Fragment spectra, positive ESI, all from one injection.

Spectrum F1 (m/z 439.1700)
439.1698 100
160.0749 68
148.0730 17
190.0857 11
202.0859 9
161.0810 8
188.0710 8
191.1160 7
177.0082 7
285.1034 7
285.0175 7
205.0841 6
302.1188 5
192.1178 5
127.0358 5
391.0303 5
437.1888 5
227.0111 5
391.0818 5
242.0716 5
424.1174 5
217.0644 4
Ion C20H27N2O9+, likely [M+H]+ of C20H26N2O9; structure open. This scan alone may not settle the call. (p = 0.92). Eluted at 1.3 min.
Possible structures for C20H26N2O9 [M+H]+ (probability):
- CNCCc1c[nH]c2ccc(OC3OC(COC(=O)CC(=O)O)C(O)C(O)C3O)cc12 (in silico) 0.16
- something else 0.84
Peak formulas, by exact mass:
- 439.1698 C20H27N2O9+ (precursor)
- 302.1188 C13H20NO7+ (C7H7NO2 lost)
- 205.0841 C12H13O3+
- 202.0859 C12H12NO2+
- 191.1160 C11H15N2O+
- 190.0857 C11H12NO2+
- 160.0749 C10H10NO+

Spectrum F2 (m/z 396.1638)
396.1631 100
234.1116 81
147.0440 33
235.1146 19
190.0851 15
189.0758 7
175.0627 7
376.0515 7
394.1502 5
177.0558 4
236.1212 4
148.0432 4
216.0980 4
Best ion formula, uncertain: C19H26NO8+. This scan alone may not settle the call. (p = 0.79). Eluted at 1.3 min.
Peak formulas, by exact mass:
- 396.1631 C19H26NO8+ (precursor)
- 234.1116 C13H16NO3+ (C6H10O5 lost)
- 190.0851 C11H12NO2+
- 189.0758 C8H13O5+
- 147.0440 C9H7O2+

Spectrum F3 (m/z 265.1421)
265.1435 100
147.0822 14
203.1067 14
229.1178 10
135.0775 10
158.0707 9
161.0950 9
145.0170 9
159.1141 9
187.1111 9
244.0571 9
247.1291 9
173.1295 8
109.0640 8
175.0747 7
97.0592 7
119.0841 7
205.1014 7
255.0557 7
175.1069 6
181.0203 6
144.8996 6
Best ion formula, uncertain: C15H21O4+. Eluted at 1.5 min.

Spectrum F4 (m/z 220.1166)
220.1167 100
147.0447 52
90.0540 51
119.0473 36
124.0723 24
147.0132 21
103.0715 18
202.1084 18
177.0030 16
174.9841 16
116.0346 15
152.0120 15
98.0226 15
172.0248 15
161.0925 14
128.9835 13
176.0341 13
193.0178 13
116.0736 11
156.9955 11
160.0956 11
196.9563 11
Ion formula C9H18NO5+; adduct and structure open. This scan alone may not settle the call. Eluted at 1.1 min.

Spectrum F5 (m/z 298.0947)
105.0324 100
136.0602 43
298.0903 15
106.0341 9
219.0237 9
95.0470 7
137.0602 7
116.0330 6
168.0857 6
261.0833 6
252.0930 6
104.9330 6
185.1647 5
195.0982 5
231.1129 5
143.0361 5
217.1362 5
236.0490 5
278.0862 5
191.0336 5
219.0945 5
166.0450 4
Best ion formula, uncertain: C14H12N5O3+. (p = 0.58). Eluted at 1.4 min.
Possible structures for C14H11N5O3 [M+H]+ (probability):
- 2-(6-benzamidopurin-9-yl)acetic acid, O=C(O)Cn1cnc2c(NC(=O)c3ccccc3)ncnc21 0.38
- something else 0.62
Peak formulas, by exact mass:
- 298.0903 C14H12N5O3+ (precursor)
- 136.0602 C5H6N5+ (C9H6O3 lost)
- 116.0330 C4H6NO3+ (C10H6N4 lost)
- 105.0324 C7H5O+ (C7H7N5O2 lost)

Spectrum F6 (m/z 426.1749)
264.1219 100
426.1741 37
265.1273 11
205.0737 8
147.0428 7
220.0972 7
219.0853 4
Ion C20H28NO9+, likely [M+H]+ of C20H27NO9; structure open. (p = 0.87). Eluted at 1.4 min.
Peak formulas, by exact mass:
- 426.1741 C20H28NO9+ (precursor)
- 264.1219 C14H18NO4+ (C6H10O5 lost)
- 219.0853 C9H15O6+
- 147.0428 C9H7O2+

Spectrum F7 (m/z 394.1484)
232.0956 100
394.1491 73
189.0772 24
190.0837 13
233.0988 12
Ion C19H24NO8+, likely [M+H]+ of C19H23NO8; structure open. This scan alone may not settle the call. (p = 0.71). Eluted at 1.3 min.
Peak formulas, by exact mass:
- 394.1491 C19H24NO8+ (precursor)
- 232.0956 C13H14NO3+ (C6H10O5 lost)
- 190.0837 C11H12NO2+

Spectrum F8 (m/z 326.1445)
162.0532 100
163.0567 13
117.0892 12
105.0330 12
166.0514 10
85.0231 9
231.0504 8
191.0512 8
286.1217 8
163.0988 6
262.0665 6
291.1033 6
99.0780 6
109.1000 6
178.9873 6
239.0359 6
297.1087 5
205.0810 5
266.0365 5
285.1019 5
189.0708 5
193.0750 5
Ion formula C12H24NO9+; adduct and structure open. This scan alone may not settle the call. (p = 0.97). Eluted at 1.4 min.
Peak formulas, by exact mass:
- 291.1033 C12H19O8+ (H2O + NH3 lost)
- 239.0359 C7H11O9+ (C5H13N lost)
- 162.0532 C9H8NO2+ (C3H16O7 lost)
- 117.0892 C6H13O2+
- 109.1000 C8H13+
- 105.0330 C7H5O+

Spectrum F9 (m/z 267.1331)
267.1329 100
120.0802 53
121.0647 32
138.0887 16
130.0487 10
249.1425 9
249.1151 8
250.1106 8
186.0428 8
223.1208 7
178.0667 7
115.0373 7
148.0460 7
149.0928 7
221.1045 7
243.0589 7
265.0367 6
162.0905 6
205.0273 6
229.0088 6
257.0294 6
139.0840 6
Best ion formula, uncertain: C13H19N2O4+. (p = 0.59). Eluted at 1.2 min.
Peak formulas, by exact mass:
- 267.1329 C13H19N2O4+ (precursor)
- 162.0905 C10H12NO+ (C3H7NO3 lost)
- 130.0487 C5H8NO3+ (C8H11NO lost)
- 121.0647 C8H9O+ (C5H10N2O3 lost)
- 120.0802 C8H10N+ (C5H9NO4 lost)
- 115.0373 C5H7O3+ (C8H12N2O lost)

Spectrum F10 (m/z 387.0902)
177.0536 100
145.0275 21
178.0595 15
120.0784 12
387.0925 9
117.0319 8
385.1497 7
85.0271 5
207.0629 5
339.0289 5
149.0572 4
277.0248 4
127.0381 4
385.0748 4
Ion C16H19O11+, likely [M+H]+ of C16H18O11; structure open. This scan alone may not settle the call. (p = 0.89). Eluted at 1.4 min.
Possible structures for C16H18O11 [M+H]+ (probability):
- O-Feruloylgalactaric acid, COc1cc(C=CC(=O)OC(C(=O)O)C(O)C(O)C(O)C(=O)O)ccc1O 0.23
- something else 0.77
Peak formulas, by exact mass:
- 387.0925 C16H19O11+ (precursor)
- 339.0289 C14H11O10+ (C2H8O lost)
- 207.0629 C11H11O4+ (C5H8O7 lost)
- 177.0536 C10H9O3+
- 149.0572 C9H9O2+
- 145.0275 C9H5O2+
- 127.0381 C6H7O3+
- 117.0319 C8H5O+
- 85.0271 C4H5O2+

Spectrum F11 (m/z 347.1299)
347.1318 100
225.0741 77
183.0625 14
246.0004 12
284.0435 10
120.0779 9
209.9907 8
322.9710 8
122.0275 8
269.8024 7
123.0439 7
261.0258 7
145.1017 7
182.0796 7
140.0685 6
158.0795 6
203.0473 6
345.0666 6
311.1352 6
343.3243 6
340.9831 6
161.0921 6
Fragments with one fitting formula: 123.0439 C7H7O2+. No confident formula. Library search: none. Eluted at 1.2 min.

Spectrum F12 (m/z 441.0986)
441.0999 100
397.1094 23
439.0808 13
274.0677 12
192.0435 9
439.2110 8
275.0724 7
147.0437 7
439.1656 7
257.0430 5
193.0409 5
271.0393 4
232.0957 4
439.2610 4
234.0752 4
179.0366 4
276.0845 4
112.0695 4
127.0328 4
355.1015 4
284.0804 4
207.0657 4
Best ion formula, uncertain: C17H22NaO12+. This scan alone may not settle the call. Eluted at 1.4 min.

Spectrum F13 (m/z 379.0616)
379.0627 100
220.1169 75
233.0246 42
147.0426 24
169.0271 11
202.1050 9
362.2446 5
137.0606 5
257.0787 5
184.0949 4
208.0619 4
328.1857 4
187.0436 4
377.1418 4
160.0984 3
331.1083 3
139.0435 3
Ion formula C15H16NaO10+; adduct and structure open. Eluted at 1.3 min.

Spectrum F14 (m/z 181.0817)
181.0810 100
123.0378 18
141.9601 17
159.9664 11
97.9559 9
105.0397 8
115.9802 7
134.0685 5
Best ion formula, uncertain: C5H13N2O5+. Possibly formed in the source. Eluted at 1.3 min.

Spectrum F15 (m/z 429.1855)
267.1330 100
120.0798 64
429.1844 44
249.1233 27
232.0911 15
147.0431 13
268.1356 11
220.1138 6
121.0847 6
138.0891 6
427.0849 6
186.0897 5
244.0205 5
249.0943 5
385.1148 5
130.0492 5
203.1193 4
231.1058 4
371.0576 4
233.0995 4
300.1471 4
Ion C19H29N2O9+, likely [M+H]+ of C19H28N2O9; structure open. (p = 0.82). Eluted at 1.3 min.
Peak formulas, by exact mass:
- 429.1844 C19H29N2O9+ (precursor)
- 267.1330 C13H19N2O4+ (C6H10O5 lost)
- 249.1233 C13H17N2O3+ (C6H12O6 lost)
- 249.0943 C10H17O7+ (C9H12N2O2 lost)
- 233.0995 C10H17O6+ (C9H12N2O3 lost)
- 186.0897 C12H12NO+
- 147.0431 C9H7O2+
- 138.0891 C8H12NO+
- 130.0492 C5H8NO3+
- 120.0798 C8H10N+

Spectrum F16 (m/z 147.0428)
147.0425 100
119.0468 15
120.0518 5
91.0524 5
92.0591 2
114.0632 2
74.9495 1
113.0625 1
Ion formula C9H7O2+; adduct and structure open. This scan alone may not settle the call. (p = 0.93). Eluted at 1.3 min.
Peak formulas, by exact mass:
- 147.0425 C9H7O2+ (precursor)
- 119.0468 C8H7O+ (CO lost)
- 91.0524 C7H7+ (C2O2 lost)

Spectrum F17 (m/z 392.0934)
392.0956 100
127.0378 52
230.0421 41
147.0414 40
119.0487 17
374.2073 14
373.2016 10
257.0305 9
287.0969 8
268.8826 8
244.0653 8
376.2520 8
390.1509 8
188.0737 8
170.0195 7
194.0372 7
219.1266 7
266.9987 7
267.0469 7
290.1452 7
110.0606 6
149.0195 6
Ion C16H19NNaO9+, likely [M+Na]+ of C16H19NO9; structure open. This scan alone may not settle the call. (p = 0.90). Eluted at 1.1 min.
Possible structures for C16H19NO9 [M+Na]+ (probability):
- O=C(O)CC1(OC2OC(CO)C(O)C(O)C2O)C(=O)Nc2ccccc21 0.13
- something else 0.87
Peak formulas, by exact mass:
- 392.0956 C16H19NNaO9+ (precursor)
- 244.0653 C6H14NO9+ (C10H5Na lost)
- 170.0195 C8H5NNaO2+
- 149.0195 C6H6NaO3+
- 147.0414 C7H8NaO2+
- 127.0378 C6H7O3+
- 119.0487 C8H7O+

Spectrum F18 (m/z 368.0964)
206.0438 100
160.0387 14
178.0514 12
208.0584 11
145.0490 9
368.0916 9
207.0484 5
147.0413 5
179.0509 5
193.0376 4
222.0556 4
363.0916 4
Ion C16H18NO9+, likely [M+H]+ of C16H17NO9; structure open. This scan alone may not settle the call. (p = 0.92). Eluted at 1.2 min.
Possible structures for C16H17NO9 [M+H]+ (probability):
- Xanthurenate-8-O-glucoside, O=C(O)c1cc(O)c2cccc(OC3OC(CO)C(O)C(O)C3O)c2n1 0.17
- O=C(O)c1cc(OC2OC(CO)C(O)C(O)C2O)c2cccc(O)c2n1 0.03
- something else 0.80
Peak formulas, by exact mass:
- 368.0916 C16H18NO9+ (precursor)
- 208.0584 C10H10NO4+ (C6H8O5 lost)
- 206.0438 C10H8NO4+ (C6H10O5 lost)
- 160.0387 C9H6NO2+
- 145.0490 C6H9O4+

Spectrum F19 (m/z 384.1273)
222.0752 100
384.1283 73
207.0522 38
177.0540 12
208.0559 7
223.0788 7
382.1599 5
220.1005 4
Ion C17H22NO9+, likely [M+H]+ of C17H21NO9; structure open. (p = 0.81). Eluted at 1.4 min.
Peak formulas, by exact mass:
- 384.1283 C17H22NO9+ (precursor)
- 222.0752 C11H12NO4+ (C6H10O5 lost)
- 177.0540 C10H9O3+

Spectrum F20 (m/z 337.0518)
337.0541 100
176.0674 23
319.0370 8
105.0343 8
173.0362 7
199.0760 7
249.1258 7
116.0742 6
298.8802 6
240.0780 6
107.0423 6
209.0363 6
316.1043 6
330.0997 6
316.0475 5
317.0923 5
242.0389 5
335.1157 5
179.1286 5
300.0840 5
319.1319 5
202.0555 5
Losses from the precursor: H2O to 319.0370. No confident formula. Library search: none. Eluted at 1.4 min.

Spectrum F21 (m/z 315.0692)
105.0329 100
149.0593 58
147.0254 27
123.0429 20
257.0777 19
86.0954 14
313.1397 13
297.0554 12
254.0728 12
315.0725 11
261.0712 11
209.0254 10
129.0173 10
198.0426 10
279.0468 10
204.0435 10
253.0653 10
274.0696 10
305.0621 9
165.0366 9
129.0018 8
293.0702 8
Losses from the precursor: H2O to 297.0554. Fragments with one fitting formula: 86.0954 C5H12N+. No confident formula. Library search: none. Eluted at 1.4 min.

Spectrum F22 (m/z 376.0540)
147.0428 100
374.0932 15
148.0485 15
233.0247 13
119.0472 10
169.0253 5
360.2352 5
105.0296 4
Formula candidates: C12H15N3O9P+ (69% of fragment height). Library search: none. Eluted at 1.4 min.

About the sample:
Source: Citrus sinensis
Acquired on: maXis 4G
Preparation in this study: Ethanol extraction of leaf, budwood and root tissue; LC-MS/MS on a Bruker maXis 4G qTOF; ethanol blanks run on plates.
Sample: setting: orchard grove; strain: Valencia scion; disease rating: 5; extract: ethanol; genotype: rootstock Swingle; material: Roots
Data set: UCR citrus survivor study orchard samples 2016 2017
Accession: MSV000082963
